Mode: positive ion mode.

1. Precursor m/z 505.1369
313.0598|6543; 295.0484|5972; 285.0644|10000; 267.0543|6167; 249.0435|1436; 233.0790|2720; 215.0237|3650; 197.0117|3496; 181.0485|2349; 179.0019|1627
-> Formula candidates: C21H29O12S+ (score 0.36, explains 97%). Elutes at 226 s.

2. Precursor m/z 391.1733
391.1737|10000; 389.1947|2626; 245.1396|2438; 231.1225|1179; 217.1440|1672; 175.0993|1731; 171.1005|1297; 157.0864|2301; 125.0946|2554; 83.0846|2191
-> Low-mass fragments fit 83.0846 C6H11+. Elutes at 264 s.

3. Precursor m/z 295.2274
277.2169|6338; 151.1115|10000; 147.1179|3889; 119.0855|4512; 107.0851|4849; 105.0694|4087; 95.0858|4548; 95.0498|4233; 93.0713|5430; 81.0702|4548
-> A weak lead: FA 18:3;O, C18H30O3, [M+H]+. (p = 0.53). Elutes at 281 s.
Annotated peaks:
  m/z 81.0702 C6H9+
  m/z 93.0713 C7H9+
  m/z 95.0498 C6H7O+
  m/z 95.0858 C7H11+
  m/z 105.0694 C8H9+ loss of C10H22O3
  m/z 107.0851 C8H11+ loss of C10H20O3
  m/z 119.0855 C9H11+ loss of C9H20O3
  m/z 147.1179 C11H15+ loss of C7H16O3
  m/z 151.1115 C10H15O+ loss of C8H16O2
  m/z 277.2169 C18H29O2+ loss of H2O

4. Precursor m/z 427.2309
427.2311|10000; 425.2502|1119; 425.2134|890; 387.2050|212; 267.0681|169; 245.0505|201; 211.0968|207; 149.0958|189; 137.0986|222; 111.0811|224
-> Ion formula C20H36NaO8+; adduct and structure open. This ion alone may not settle the call. Elutes at 283 s.

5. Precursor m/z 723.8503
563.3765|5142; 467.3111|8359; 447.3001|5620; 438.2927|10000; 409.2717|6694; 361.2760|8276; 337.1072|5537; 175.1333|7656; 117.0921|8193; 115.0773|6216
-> Unassigned. Elutes at 576 s.

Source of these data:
Sample origin: Homo sapiens
Mass spectrometer: maXis
Preparation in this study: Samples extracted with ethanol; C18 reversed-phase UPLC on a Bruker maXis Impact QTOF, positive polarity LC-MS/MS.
Material: oral cavity swab
Method: C18 RP-UPLC maXis Impact positive mode
Clinical group: healthy late preterm infant
Accession: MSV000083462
